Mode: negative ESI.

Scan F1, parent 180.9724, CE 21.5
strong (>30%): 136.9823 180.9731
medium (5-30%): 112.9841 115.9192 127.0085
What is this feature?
Reads as inorganic or metal-containing ion. Estimated probability 0.65. tR 109 s.

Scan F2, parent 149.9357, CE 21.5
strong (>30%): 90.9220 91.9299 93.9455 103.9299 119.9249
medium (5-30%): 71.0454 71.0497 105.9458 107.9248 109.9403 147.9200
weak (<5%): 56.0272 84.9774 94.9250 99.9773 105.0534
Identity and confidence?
Reads as inorganic or metal-containing ion. Estimated probability 0.80. tR 111 s.

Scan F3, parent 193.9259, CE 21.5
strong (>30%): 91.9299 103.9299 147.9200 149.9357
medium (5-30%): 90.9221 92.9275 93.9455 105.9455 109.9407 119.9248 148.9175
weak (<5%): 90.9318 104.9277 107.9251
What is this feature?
Reads as inorganic or metal-containing ion. Estimated probability 0.80. tR 111 s.

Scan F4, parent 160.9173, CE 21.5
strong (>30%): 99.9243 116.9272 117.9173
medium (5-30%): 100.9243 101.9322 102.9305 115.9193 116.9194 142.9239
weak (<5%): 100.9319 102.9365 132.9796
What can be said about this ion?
Reads as inorganic or metal-containing ion. Estimated probability 0.80. The spectrum may be mixed. tR 111 s.

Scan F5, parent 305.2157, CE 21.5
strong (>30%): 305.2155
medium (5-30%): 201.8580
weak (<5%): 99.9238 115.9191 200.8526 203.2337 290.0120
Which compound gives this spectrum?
Composition C16H33O3S-; not identified further. A better scan would help confirm this. tR 108 s.

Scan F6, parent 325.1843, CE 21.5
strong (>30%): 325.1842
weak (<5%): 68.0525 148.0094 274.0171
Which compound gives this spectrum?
Composition C18H29O3S-; not identified further. A better scan would help confirm this. tR 112 s.

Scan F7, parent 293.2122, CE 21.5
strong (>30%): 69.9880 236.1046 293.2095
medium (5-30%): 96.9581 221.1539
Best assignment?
Composition C18H29O3-; not identified further. A better scan would help confirm this. The spectrum may be mixed. tR 108 s.

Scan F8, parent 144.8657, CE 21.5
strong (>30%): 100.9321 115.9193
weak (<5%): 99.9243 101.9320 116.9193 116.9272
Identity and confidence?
Reads as inorganic or metal-containing ion. Estimated probability 0.80. The spectrum may be mixed. tR 111 s.

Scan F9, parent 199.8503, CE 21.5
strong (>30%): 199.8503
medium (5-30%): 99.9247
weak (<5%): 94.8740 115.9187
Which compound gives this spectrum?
Reads as inorganic or metal-containing ion. A better scan would help confirm this. Estimated probability 0.78. tR 110 s.

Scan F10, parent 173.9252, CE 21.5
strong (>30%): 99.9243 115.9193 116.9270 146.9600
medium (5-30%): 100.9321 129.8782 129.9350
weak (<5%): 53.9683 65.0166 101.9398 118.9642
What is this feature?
Reads as inorganic or metal-containing ion. Estimated probability 0.80. tR 109 s.

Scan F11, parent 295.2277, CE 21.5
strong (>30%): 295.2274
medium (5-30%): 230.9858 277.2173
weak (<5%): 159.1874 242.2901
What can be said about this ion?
Ion C18H31O3-, likely [M-H]- of C18H32O3; structure open. The spectrum may be mixed. tR 111 s.

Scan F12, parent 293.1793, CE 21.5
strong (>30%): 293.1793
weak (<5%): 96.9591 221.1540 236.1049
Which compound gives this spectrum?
Likely Myristyl sulfate, CCCCCCCCCCCCCCOS(=O)(=O)O or a close isomer (C14H30O4S, [M-H]-). tR 111 s.

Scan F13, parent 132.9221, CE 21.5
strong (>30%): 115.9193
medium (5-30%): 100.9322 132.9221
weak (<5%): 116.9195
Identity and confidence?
Reads as inorganic or metal-containing ion. A better scan would help confirm this. Estimated probability 0.77. tR 109 s.

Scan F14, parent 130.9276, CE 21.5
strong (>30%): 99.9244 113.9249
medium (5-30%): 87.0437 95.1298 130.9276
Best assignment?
Reads as inorganic or metal-containing ion. Estimated probability 0.80. tR 110 s.

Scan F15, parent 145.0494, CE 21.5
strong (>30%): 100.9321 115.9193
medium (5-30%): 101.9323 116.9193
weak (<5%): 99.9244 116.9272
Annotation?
Reads as inorganic or metal-containing ion. Estimated probability 0.80. The spectrum may be mixed. tR 110 s.

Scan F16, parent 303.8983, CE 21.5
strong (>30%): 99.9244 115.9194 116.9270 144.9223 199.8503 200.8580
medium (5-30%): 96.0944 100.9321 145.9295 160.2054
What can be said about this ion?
Reads as inorganic or metal-containing ion. Estimated probability 0.80. tR 108 s.

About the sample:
Sample origin: Solanum lycopersicum
MS platform: Thermo Q Exactive Plus Orbitrap
Method: C30 reversed phase, negative mode
Extract: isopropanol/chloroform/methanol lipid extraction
Material: roots
Strain: Moneymaker
Treatment: control (no waterlogging)
Run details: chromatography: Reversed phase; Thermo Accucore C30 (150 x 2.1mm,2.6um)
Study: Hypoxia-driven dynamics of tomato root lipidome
